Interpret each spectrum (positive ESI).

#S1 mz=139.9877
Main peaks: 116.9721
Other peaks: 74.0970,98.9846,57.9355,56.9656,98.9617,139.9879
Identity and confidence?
Reads as inorganic or metal-containing ion. Estimated probability 0.80. RT = 6.6 min

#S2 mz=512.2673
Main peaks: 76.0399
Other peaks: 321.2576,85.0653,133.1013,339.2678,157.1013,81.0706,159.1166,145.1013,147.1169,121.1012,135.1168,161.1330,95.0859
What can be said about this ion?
C26H42NO7S+; most likely C26H41NO7S as [M+H]+. No structure assigned. Likely class: Steroids and steroid derivatives. Estimated probability 0.72. RT = 4.6 min.
Peak formulas, by exact mass: m/z 339.2678 C24H35O+; m/z 321.2576 C24H33+; m/z 161.1330 C12H17+; m/z 159.1166 C12H15+; m/z 157.1013 C12H13+; m/z 147.1169 C11H15+; m/z 145.1013 C11H13+; m/z 135.1168 C10H15+; m/z 133.1013 C10H13+; m/z 121.1012 C9H13+; m/z 95.0859 C7H11+; m/z 85.0653 C5H9O+; m/z 81.0706 C6H9+; m/z 76.0399 C2H6NO2+
Chance of each structure: CC(CCC(=O)NCC(=O)O)C1CCC2C3CC=C4CC(OS(=O)(=O)O)CCC4(C)C3CCC12C as [M+H]+ (0.27); CC(CCC(=O)NCC(=O)O)C1CCC2C3C(O)CC4CC(OS(=O)(=O)O)CCC4(C)C3CCC12C as [M+H-H2O]+ (0.05); not listed (0.68)

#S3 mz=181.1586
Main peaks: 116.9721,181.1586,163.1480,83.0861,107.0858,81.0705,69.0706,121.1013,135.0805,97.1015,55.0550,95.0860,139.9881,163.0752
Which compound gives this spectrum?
The ion is C12H21O+. Estimated probability 1.00. RT = 4.7 min.
Peak formulas, by exact mass: m/z 181.1586 precursor; m/z 163.1480 C12H19+ (loss of H2O); m/z 121.1013 C9H13+ (loss of C3H8O); m/z 107.0858 C8H11+ (loss of C4H10O); m/z 97.1015 C7H13+ (loss of C5H8O); m/z 95.0860 C7H11+ (loss of C5H10O); m/z 83.0861 C6H11+ (loss of C6H10O); m/z 81.0705 C6H9+; m/z 69.0706 C5H9+; m/z 55.0550 C4H7+

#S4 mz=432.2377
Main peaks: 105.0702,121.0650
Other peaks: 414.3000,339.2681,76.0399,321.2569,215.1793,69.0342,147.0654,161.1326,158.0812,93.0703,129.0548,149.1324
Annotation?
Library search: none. Candidate ion formulas, none certain: C24H34NO6+, score 0.41. By mass alone: 121.0650 C8H9O+, 105.0702 C8H9+, 76.0399 C2H6NO2+, 69.0342 C4H5O+. RT = 5.1 min

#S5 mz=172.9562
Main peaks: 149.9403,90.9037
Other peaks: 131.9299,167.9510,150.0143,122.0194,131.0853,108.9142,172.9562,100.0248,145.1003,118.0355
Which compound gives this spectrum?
Reads as inorganic or metal-containing ion. Estimated probability 0.80. RT = 7.5 min

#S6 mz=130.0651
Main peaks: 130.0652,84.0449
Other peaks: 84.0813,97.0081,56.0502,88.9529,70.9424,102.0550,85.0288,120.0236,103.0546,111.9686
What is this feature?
Tentative composition C9H8N+. RT = 0.9 min

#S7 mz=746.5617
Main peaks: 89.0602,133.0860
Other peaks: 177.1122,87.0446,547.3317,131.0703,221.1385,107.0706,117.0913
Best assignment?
Tentative composition C37H80NO13+. Likely class: Organooxygen compounds. Estimated probability 0.66. RT = 7.2 min.
Peak formulas, by exact mass: m/z 177.1122 C8H17O4+; m/z 133.0860 C6H13O3+; m/z 89.0602 C4H9O2+; m/z 87.0446 C4H7O2+
Chance of each structure for C37H76O13 [M+NH4]+: CCCCCCCCCCCCCOCCOCCOCCOCCOCCOCCOCCOCCOCCOCCOCCOCCO (0.16); CCCCCCCCCCCC(C)OCCOCCOCCOCCOCCOCCOCCOCCOCCOCCOCCOCCO (in silico) (0.06); not listed (0.78)

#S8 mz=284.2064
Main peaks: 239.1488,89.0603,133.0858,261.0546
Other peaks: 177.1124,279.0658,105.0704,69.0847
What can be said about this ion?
[M+NH4]+ of C12H26O6; best candidate, uncertain: 3,6,9,12,15-Pentaoxaheptadecan-1-ol, CCOCCOCCOCCOCCOCCO. Likely class: Organooxygen compounds. Estimated probability 0.52. RT = 1.0 min.
Peak formulas, by exact mass: m/z 239.1488 C10H23O6+ (loss of C2H7N); m/z 133.0858 C6H13O3+; m/z 105.0704 C8H9+; m/z 89.0603 C4H9O2+
Chance of each structure for C12H26O6 [M+NH4]+: 3,6,9,12,15-Pentaoxaheptadecan-1-ol, CCOCCOCCOCCOCCOCCO (0.52); not listed (0.48)

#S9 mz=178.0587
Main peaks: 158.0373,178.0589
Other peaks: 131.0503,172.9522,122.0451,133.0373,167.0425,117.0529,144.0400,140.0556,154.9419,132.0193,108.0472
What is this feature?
The ion is C6H9N3NaO2+. Much of the strong signal is not assigned to this ion. RT = 0.4 min

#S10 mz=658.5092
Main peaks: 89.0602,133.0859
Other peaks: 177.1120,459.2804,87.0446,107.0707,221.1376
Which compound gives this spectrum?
C33H72NO11+; most likely C33H68O11 as [M+NH4]+. No structure assigned. Likely class: Organooxygen compounds. Estimated probability 0.78. RT = 7.2 min.
Peak formulas, by exact mass: m/z 459.2804 C20H43O11+; m/z 177.1120 C8H17O4+; m/z 133.0859 C6H13O3+; m/z 89.0602 C4H9O2+; m/z 87.0446 C4H7O2+
Chance of each structure for C33H68O11 [M+NH4]+: C13-Alcohol-10-ethoxylate, CCCCCCCCCCCCCOCCOCCOCCOCCOCCOCCOCCOCCOCCOCCO (0.23); CCCCCCCCCCCC(C)OCCOCCOCCOCCOCCOCCOCCOCCOCCOCCO (0.20); CC(C)CCCCCCCCCCOCCOCCOCCOCCOCCOCCOCCOCCOCCOCCO (0.05); not listed (0.52)

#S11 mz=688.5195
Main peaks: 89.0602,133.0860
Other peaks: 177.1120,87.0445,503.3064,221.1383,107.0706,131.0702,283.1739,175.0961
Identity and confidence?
C34H74NO12+; most likely C34H70O12 as [M+NH4]+. No structure assigned. Likely class: Organooxygen compounds. Estimated probability 0.89. RT = 6.9 min.
Peak formulas, by exact mass: m/z 503.3064 C22H47O12+; m/z 177.1120 C8H17O4+; m/z 133.0860 C6H13O3+; m/z 89.0602 C4H9O2+; m/z 87.0445 C4H7O2+
Chance of each structure for C34H70O12 [M+NH4]+: CCCCCCCCCCCCOCCOCCOCCOCCOCCOCCOCCOCCOCCOCCOCCO (0.36); CCCCCCCCCCC(C)OCCOCCOCCOCCOCCOCCOCCOCCOCCOCCOCCO (in silico) (0.04); not listed (0.60)

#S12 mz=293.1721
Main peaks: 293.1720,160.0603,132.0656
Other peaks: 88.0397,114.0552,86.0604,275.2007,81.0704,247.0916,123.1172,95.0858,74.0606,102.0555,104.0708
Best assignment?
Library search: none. Formula: undetermined. By mass alone: 132.0656 C5H10NO3+, 114.0552 C5H8NO2+, 88.0397 C3H6NO2+, 86.0604 C4H8NO+. RT = 4.9 min

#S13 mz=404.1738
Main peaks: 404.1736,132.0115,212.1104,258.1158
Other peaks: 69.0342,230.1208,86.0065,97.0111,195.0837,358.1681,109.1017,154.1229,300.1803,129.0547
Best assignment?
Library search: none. Candidate ion formulas, none certain: C18H30NO7S+, score 0.90. Assuming C18H30NO7S+: fragments: 358.1681 C17H28NO5S+, 300.1803 C15H26NO5+, 258.1158 C12H20NO3S+, 230.1208 C11H20NO2S+, 212.1104 C11H18NOS+, 195.0837 C11H15OS+, 154.1229 C9H16NO+, 132.0115 C4H6NO2S+, 129.0547 C6H9O3+, 109.1017 C8H13+, 97.0111 C5H5S+, 86.0065 C3H4NS+, 69.0342 C4H5O+. Mass differences fit C6H10O4 to 258.1158. RT = 3.2 min

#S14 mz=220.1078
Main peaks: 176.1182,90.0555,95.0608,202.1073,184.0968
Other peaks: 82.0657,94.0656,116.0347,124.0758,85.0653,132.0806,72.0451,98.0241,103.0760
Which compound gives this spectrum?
C11H14N3O2+; most likely C11H13N3O2 as [M+H]+. No structure assigned. Estimated probability 0.81. RT = 0.6 min.
Peak formulas, by exact mass: m/z 176.1182 C10H14N3+ (loss of CO2); m/z 132.0806 C9H10N+ (loss of C2H4N2O2); m/z 124.0758 C7H10NO+ (loss of C4H4N2O); m/z 103.0760 C5H11O2+; m/z 98.0241 C4H4NO2+; m/z 95.0608 C5H7N2+; m/z 94.0656 C6H8N+; m/z 90.0555 C3H8NO2+; m/z 85.0653 C5H9O+; m/z 82.0657 C5H8N+; m/z 72.0451 C3H6NO+

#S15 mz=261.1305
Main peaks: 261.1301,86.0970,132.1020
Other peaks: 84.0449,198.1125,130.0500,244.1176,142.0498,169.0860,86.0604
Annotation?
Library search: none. Formula: undetermined. By mass alone: 132.1020 C6H14NO2+. RT = 1.1 min

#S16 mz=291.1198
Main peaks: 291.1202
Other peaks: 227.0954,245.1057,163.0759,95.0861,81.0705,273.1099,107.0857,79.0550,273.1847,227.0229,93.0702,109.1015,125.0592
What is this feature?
C14H20NaO5+; most likely C14H20O5 as [M+Na]+. No structure assigned. A better scan would help confirm this. Estimated probability 0.72. RT = 5.2 min.
Peak formulas, by exact mass: m/z 291.1202 precursor; m/z 273.1099 C14H18NaO4+ (loss of H2O); m/z 163.0759 C10H11O2+; m/z 125.0592 C7H9O2+; m/z 109.1015 C8H13+; m/z 107.0857 C8H11+; m/z 95.0861 C7H11+; m/z 93.0702 C7H9+; m/z 81.0705 C6H9+; m/z 79.0550 C6H7+

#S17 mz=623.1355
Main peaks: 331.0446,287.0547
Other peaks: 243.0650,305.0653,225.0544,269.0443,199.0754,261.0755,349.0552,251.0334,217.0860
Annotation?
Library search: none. Candidate ion formulas, none certain: C26H27N2O16+, score 0.22. RT = 0.4 min

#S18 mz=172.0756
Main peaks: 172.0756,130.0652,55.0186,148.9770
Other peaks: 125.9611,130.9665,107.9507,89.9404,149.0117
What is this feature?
[M+H-H2O]+ of C11H11NO2; best candidate, uncertain: Indole-3-propionic acid, O=C(O)CCc1c[nH]c2ccccc12. Likely class: Indoles and derivatives. Estimated probability 0.55. RT = 3.8 min.
Peak formulas, by exact mass: m/z 172.0756 precursor; m/z 130.0652 C9H8N+ (loss of C2H2O); m/z 55.0186 C3H3O+
Chance of each structure for C11H11NO2 [M+H-H2O]+: Indole-3-propionic acid, O=C(O)CCc1c[nH]c2ccccc12 (0.55); not listed (0.45)

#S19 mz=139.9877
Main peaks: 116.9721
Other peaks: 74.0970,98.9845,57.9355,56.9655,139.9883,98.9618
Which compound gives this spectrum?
Reads as inorganic or metal-containing ion. Estimated probability 0.80. RT = 5.8 min

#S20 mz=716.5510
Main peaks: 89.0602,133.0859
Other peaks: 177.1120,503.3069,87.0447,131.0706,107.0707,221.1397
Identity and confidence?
C36H78NO12+; most likely C36H74O12 as [M+NH4]+. No structure assigned. Estimated probability 0.77. RT = 7.6 min.
Peak formulas, by exact mass: m/z 503.3069 C22H47O12+; m/z 177.1120 C8H17O4+; m/z 133.0859 C6H13O3+; m/z 131.0706 C6H11O3+; m/z 89.0602 C4H9O2+; m/z 87.0447 C4H7O2+
Chance of each structure for C36H74O12 [M+NH4]+: CCCCCCCCCCCCCCOCCOCCOCCOCCOCCOCCOCCOCCOCCOCCOCCO (0.46); not listed (0.54)

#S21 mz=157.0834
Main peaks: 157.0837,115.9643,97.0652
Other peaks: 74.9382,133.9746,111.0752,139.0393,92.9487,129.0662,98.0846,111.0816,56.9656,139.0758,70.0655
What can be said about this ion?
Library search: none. Formula: undetermined. By mass alone: 129.0662 C5H9N2O2+. RT = 0.7 min

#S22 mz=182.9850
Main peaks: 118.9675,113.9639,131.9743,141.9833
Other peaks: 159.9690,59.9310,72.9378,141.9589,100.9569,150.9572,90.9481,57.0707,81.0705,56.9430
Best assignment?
Reads as inorganic or metal-containing ion. Estimated probability 0.80. RT = 5.8 min

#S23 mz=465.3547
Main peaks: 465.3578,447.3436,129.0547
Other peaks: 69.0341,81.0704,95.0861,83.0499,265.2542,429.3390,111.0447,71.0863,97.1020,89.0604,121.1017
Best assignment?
Tentative composition C28H49O5+. A better scan would help confirm this. Estimated probability 0.66. RT = 7.5 min.
Peak formulas, by exact mass: m/z 465.3578 precursor; m/z 429.3390 C28H45O3+ (loss of 2 H2O); m/z 265.2542 C18H33O+; m/z 129.0547 C6H9O3+; m/z 121.1017 C9H13+; m/z 111.0447 C6H7O2+; m/z 97.1020 C7H13+; m/z 95.0861 C7H11+; m/z 83.0499 C5H7O+; m/z 81.0704 C6H9+; m/z 71.0863 C5H11+; m/z 69.0341 C4H5O+

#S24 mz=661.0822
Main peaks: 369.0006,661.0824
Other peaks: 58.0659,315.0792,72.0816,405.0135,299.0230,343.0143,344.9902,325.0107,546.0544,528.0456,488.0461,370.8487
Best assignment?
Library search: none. Formula: undetermined. By mass alone: 72.0816 C4H10N+, 58.0659 C3H8N+. RT = 0.5 min

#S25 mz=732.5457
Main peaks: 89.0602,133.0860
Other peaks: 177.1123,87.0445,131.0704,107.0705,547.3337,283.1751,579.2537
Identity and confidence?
Tentatively CCCCCCCCCCCCOCCOCCOCCOCCOCCOCCOCCOCCOCCOCCOCCOCCO or a related isomer (C36H74O13, [M+NH4]+). Estimated probability 0.52. RT = 6.8 min.
Peak formulas, by exact mass: m/z 177.1123 C8H17O4+; m/z 133.0860 C6H13O3+; m/z 89.0602 C4H9O2+; m/z 87.0445 C4H7O2+
Chance of each structure for C36H74O13 [M+NH4]+: CCCCCCCCCCCCOCCOCCOCCOCCOCCOCCOCCOCCOCCOCCOCCOCCO (0.52); not listed (0.48)

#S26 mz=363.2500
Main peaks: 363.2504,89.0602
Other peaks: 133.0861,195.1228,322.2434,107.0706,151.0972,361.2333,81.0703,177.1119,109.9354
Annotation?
C20H36NaO4+; most likely C20H36O4 as [M+Na]+. No structure assigned. Estimated probability 0.77. RT = 7.0 min.
Peak formulas, by exact mass: m/z 363.2504 precursor; m/z 151.0972 C6H15O4+; m/z 107.0706 C4H11O3+; m/z 81.0703 C6H9+
Chance of each structure for C20H36O4 [M+Na]+: 1,4-dioxacyclodocosane-5,22-dione, O=C1CCCCCCCCCCCCCCCCC(=O)OCCO1 (0.07); not listed (0.93)

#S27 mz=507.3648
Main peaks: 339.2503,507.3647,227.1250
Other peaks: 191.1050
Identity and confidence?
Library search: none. Candidate ion formulas, none certain: C28H52NaO6+, score 0.23. RT = 7.5 min

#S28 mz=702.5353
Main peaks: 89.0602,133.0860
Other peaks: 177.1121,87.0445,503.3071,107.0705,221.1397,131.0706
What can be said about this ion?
Tentative composition C35H76NO12+. Estimated probability 0.58. RT = 7.2 min.
Peak formulas, by exact mass: m/z 503.3071 C22H47O12+; m/z 177.1121 C8H17O4+; m/z 133.0860 C6H13O3+; m/z 89.0602 C4H9O2+; m/z 87.0445 C4H7O2+
Chance of each structure for C35H72O12 [M+NH4]+: CCCCCCCCCCCCCOCCOCCOCCOCCOCCOCCOCCOCCOCCOCCOCCO (0.41); not listed (0.59)

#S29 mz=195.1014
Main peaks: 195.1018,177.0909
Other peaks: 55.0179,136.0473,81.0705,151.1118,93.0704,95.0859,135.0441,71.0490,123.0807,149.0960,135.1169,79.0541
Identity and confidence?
C11H15O3+; most likely C11H14O3 as [M+H]+. No structure assigned. Estimated probability 0.87. RT = 4.5 min.
Peak formulas, by exact mass: m/z 195.1018 precursor; m/z 177.0909 C11H13O2+ (loss of H2O); m/z 151.1118 C10H15O+ (loss of CO2); m/z 135.0441 C8H7O2+ (loss of C3H8O); m/z 95.0859 C7H11+; m/z 93.0704 C7H9+; m/z 81.0705 C6H9+; m/z 55.0179 C3H3O+
Chance of each structure for C11H14O3 [M+H]+: CCCc1cc(C)c(C=CC(=O)O)o1 (in silico) (0.09); Auxofuran, CCCc1coc2c1C(O)CCC2=O (0.07); not listed (0.84)

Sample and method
Organism or sample type: Homo sapiens
Mass spectrometer: Q Exactive
Study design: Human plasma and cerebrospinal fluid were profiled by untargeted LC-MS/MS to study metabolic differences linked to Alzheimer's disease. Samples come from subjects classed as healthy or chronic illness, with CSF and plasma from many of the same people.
Material: blood plasma
Extract: methanol-water (4:1)
Clinical group: healthy
Method: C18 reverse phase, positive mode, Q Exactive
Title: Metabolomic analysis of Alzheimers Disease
